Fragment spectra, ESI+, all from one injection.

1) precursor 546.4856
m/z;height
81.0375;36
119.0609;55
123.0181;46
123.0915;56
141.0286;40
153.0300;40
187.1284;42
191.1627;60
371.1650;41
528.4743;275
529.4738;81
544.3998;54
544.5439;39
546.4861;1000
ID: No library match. Tentative formulas, best first: C30H64N3O5+ (score 0.09, explains 46%). Precursor loses H2O to 528.4743. By mass alone: 153.0300 C6H5N2O3+, 123.0915 C7H11N2+, 119.0609 C7H7N2+. tR 280 s.

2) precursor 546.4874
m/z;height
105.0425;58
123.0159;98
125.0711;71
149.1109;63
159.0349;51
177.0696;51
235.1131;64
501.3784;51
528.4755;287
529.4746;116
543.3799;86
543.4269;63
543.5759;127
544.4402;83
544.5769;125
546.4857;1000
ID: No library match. No confident formula. Precursor loses H2O to 528.4755. By mass alone: 125.0711 C6H9N2O+. tR 317 s.

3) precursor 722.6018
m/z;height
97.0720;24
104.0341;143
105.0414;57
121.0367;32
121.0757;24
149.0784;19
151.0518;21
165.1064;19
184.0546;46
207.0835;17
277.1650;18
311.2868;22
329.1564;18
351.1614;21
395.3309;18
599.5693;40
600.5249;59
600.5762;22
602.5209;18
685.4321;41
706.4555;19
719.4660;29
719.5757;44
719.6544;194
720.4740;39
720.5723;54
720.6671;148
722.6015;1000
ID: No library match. No confident formula. By mass alone: 121.0757 C7H9N2+, 104.0341 C3H6NO3+. tR 359 s.

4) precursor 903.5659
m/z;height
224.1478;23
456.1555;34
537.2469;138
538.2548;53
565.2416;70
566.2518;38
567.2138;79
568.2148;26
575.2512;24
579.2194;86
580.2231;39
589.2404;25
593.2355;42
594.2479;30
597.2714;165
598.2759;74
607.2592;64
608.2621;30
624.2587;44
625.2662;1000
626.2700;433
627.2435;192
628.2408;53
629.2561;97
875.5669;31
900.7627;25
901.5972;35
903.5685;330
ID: Ion formula probably C55H75N4O7+. This spectrum alone may not be enough to confirm it. Confidence 0.57. tR 360 s.
Assigned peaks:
  537.2469 = C29H35N3O7+•
  538.2548 = C29H36N3O7+
  567.2138 = C33H31N2O7+
  597.2714 = C34H37N4O6+
  625.2662 = C35H37N4O7+
  903.5685 = precursor
Structure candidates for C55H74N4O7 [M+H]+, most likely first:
  0.10 C=Cc1c(C)c2cc3nc(c4c5nc(cc6[nH]c(cc1[nH]2)c(C)c6CC)C(C)=C5C(=O)OC4(O)C(=O)OC)C(CCC(=O)OCC=C(C)CCCC(C)CCCC(C)CCCC(C)C)C3C
  0.90 not listed

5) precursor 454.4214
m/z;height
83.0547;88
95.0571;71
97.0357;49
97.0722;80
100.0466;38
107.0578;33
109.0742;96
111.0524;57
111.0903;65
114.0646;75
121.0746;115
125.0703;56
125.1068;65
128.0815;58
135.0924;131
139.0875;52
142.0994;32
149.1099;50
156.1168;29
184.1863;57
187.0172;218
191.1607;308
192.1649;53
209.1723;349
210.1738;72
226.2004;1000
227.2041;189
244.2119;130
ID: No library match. No confident formula. By mass alone: 128.0815 C5H10N3O+, 125.1068 C7H13N2+. tR 419 s.

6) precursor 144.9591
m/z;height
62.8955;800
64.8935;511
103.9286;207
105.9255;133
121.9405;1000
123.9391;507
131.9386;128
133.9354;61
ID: Likely inorganic or metal-containing ion. Confidence 0.80. tR 427 s.

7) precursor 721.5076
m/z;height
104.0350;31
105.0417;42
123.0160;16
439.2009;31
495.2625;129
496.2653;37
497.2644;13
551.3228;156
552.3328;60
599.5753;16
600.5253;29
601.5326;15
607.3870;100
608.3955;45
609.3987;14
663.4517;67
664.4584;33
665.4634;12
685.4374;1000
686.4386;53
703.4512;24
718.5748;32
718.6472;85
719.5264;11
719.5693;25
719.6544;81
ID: Ion formula probably C44H70N2O4P+. Another ion of the same compound would help confirm this. Much of the strong signal is not assigned to this ion. tR 487 s.

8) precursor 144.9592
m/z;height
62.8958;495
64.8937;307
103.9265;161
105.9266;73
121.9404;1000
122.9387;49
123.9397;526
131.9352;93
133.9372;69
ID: Likely inorganic or metal-containing ion. Confidence 0.80. tR 518 s.

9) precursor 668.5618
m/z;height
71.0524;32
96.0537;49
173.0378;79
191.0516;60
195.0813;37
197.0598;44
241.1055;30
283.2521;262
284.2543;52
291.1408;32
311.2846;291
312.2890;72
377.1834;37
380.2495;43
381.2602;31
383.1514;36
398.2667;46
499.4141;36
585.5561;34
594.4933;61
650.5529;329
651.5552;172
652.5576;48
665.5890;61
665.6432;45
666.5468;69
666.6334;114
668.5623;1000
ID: Ion formula probably C43H74NO4+. This scan alone may not settle the call. tR 546 s.

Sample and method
Instrument: impact HD
Run type: blank
Study: Moorena bouillonii extracts
